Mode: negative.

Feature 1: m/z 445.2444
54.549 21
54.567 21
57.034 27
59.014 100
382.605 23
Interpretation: Ion formula probably C22H37O9-. This scan alone may not settle the call. (p = 0.83) The spectrum may be mixed. Retention time: 240 s. Energy setting: 30.
Assigned peaks: 57.034 = C3H5O-; 59.014 = C2H3O2-

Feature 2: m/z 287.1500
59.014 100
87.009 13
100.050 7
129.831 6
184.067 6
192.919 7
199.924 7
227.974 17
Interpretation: Ion formula probably C14H23O6-. This ion alone may not settle the call. (p = 0.84) The spectrum may be mixed. Retention time: 242 s. Energy setting: 30.
Assigned peaks: 59.014 = C2H3O2-; 87.009 = C3H3O3-

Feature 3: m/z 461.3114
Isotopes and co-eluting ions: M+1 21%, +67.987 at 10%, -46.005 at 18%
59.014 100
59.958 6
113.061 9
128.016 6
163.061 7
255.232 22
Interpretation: Ion formula probably C24H45O8-. This scan alone may not settle the call. (p = 0.85). Retention time: 240 s. Energy setting: 30.
Assigned peaks: 59.014 = C2H3O2-; 113.061 = C6H9O2-; 163.061 = C6H11O5-; 255.232 = C16H31O2-

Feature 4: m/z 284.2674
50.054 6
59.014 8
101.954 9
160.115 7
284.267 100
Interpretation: Ion formula probably C18H35O2-. What was isolated is the M+1 isotope of that ion. Retention time: 241 s. Energy setting: 30.

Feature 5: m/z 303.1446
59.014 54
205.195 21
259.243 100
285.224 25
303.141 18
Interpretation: Composition C14H23O7-; not identified further. This scan alone may not settle the call. The spectrum may be mixed. Retention time: 236 s. Energy setting: 30.

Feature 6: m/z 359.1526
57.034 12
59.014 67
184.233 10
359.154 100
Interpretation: Ion formula probably C17H25O8-. What was isolated is the M+2 isotope of that ion. (p = 0.77) The spectrum may be mixed. Retention time: 242 s. Energy setting: 30.

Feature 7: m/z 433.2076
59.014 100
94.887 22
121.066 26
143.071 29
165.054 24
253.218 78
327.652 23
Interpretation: Composition C20H33O10-; not identified further. This scan alone may not settle the call. (p = 0.93) The spectrum may be mixed. Retention time: 241 s. Energy setting: 30.
Assigned peaks: 59.014 = C2H3O2-; 121.066 = C8H9O-; 143.071 = C7H11O3-; 253.218 = C16H29O2-

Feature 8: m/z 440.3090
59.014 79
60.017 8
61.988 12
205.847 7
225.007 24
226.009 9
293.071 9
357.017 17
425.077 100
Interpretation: Ion formula probably C25H43O6-. What was isolated is the M+1 isotope of that ion. The spectrum may be mixed. Retention time: 236 s. Energy setting: 30.

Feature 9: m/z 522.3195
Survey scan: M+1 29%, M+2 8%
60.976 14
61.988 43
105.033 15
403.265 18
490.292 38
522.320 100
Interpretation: Ion formula probably C25H49NO8P-. This scan alone may not settle the call. (p = 0.83). Retention time: 243 s. Energy setting: 30.
Assigned peaks: 490.292 = C24H45NO7P- (CH4O lost); 522.320 = precursor

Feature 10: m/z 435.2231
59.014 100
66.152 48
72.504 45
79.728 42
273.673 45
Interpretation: Composition C20H35O10-; not identified further. This scan alone may not settle the call. The spectrum may be mixed. Retention time: 236 s. Energy setting: 30.

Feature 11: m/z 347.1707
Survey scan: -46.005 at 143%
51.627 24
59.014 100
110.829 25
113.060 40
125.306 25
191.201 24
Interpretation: Composition C16H27O8-; not identified further. (p = 0.98). Retention time: 238 s. Energy setting: 30.
Assigned peaks: 59.014 = C2H3O2-; 113.060 = C6H9O2-

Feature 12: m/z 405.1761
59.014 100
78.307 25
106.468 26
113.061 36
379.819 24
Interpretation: Composition C18H29O10-; not identified further. (p = 0.90) The spectrum may be mixed. Retention time: 241 s. Energy setting: 30.
Assigned peaks: 59.014 = C2H3O2-; 113.061 = C6H9O2-

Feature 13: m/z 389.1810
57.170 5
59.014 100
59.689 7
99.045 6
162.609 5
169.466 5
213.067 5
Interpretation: Composition C18H29O9-; not identified further. (p = 0.96) The spectrum may be mixed. Retention time: 238 s. Energy setting: 30.
Assigned peaks: 59.014 = C2H3O2-; 99.045 = C5H7O2-

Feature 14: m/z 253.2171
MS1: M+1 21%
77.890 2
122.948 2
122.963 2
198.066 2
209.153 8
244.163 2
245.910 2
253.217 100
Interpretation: Ion formula probably C16H29O2-. Retention time: 236 s. Energy setting: 30.

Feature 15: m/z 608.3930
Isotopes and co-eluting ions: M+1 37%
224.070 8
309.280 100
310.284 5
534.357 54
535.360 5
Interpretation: Tentatively the lipid LPC 20:1 or its isomer PC O-20:1 (C28H56NO7P, [M+CH3COO]-). (p = 0.65). Retention time: 243 s. Energy setting: 30.
Assigned peaks: 309.280 = C20H37O2-; 534.357 = C27H53NO7P- (C3H6O2 lost)

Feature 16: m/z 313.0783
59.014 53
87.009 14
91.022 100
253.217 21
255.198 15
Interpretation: Candidate ion formulas, none certain: C11H21O6S2- (score 0.56, explains 71%). The first would be C11H22O6S2 as [M-H]-. Assuming C11H21O6S2-: assigned ions: 91.022 C3H7OS-, 87.009 C3H3O3-, 59.014 C2H3O2-. The spectrum may be mixed. Retention time: 242 s. Energy setting: 30.

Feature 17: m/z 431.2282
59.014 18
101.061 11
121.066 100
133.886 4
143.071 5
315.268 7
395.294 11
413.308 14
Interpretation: Composition C21H35O9-; not identified further. This scan alone may not settle the call. (p = 0.92) The spectrum may be mixed. Retention time: 241 s. Energy setting: 30.
Assigned peaks: 59.014 = C2H3O2-; 101.061 = C5H9O2-; 121.066 = C8H9O-; 143.071 = C7H11O3-

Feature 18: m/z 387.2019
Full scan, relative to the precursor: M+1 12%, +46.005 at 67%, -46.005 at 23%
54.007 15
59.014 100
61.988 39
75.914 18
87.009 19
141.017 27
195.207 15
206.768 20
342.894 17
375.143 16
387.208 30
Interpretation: Composition C19H31O8-; not identified further. This scan alone may not settle the call. Much of the strong signal is not assigned to this ion. Retention time: 241 s. Energy setting: 30.

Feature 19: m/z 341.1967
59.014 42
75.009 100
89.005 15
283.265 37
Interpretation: Ion formula probably C18H29O6-. This scan alone may not settle the call. (p = 0.89) The spectrum may be mixed. Retention time: 240 s. Energy setting: 30.
Assigned peaks: 59.014 = C2H3O2-; 75.009 = C2H3O3-

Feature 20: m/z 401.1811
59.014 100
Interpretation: Ion formula probably C19H29O9-. (p = 0.84) The spectrum may be mixed. Retention time: 239 s. Energy setting: 30.
Assigned peaks: 59.014 = C2H3O2-

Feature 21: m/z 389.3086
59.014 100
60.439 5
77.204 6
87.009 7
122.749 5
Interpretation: Ion formula probably C21H42NO5-. What was isolated is the M+1 isotope of that ion. (p = 0.76) The spectrum may be mixed. Retention time: 240 s. Energy setting: 30.

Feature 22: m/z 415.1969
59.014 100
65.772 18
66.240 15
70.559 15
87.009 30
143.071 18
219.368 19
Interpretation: Ion formula probably C20H31O9-. (p = 0.71) The spectrum may be mixed. Retention time: 237 s. Energy setting: 30.
Assigned peaks: 59.014 = C2H3O2-; 87.009 = C3H3O3-; 143.071 = C7H11O3-

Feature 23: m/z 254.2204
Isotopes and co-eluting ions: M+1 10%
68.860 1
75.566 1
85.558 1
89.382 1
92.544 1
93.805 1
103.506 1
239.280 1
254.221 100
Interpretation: Ion formula probably C16H29O2-. What was isolated is the M+1 isotope of that ion. Retention time: 239 s. Energy setting: 30.

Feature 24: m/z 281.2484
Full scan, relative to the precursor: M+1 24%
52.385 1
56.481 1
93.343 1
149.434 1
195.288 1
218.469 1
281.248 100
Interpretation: Ion formula probably C18H33O2-. This scan alone may not settle the call. Retention time: 242 s. Energy setting: 30.

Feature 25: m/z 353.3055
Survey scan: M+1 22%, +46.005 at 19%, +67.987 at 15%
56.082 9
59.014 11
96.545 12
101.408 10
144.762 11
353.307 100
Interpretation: Composition C22H41O3-; not identified further. This scan alone may not settle the call. Retention time: 235 s. Energy setting: 30.

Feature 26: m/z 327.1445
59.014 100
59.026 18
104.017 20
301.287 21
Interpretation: Ion formula probably C16H23O7-. (p = 0.85) The spectrum may be mixed. Retention time: 239 s. Energy setting: 30.
Assigned peaks: 59.014 = C2H3O2-

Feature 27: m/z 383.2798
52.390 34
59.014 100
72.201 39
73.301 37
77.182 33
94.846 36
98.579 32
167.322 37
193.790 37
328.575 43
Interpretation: Ion formula probably C22H39O5-. This scan alone may not settle the call. Much of the strong signal is not assigned to this ion. The spectrum may be mixed. Retention time: 239 s. Energy setting: 30.

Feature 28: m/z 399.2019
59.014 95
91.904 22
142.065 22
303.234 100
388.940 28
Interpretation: Composition C20H31O8-; not identified further. This ion alone may not settle the call. Much of the strong signal is not assigned to this ion. The spectrum may be mixed. Retention time: 236 s. Energy setting: 30.

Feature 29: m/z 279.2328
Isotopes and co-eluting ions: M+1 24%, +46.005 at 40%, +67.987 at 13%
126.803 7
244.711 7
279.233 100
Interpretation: Ion formula probably C18H31O2-. This scan alone may not settle the call. Retention time: 238 s. Energy setting: 30.

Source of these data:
Sample origin: Caenorhabditis elegans
Instrument: Thermo Orbitrap ID-X Tribrid
Preparation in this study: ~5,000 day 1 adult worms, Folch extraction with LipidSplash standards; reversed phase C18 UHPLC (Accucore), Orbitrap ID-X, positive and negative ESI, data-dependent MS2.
Genotype: wild type
Time: day 1 adult
Material: whole worms (day 1 adults)
Medium: NGM plates with OP50, 51 mM NaCl
Method: negative mode lipidomics, C18
Data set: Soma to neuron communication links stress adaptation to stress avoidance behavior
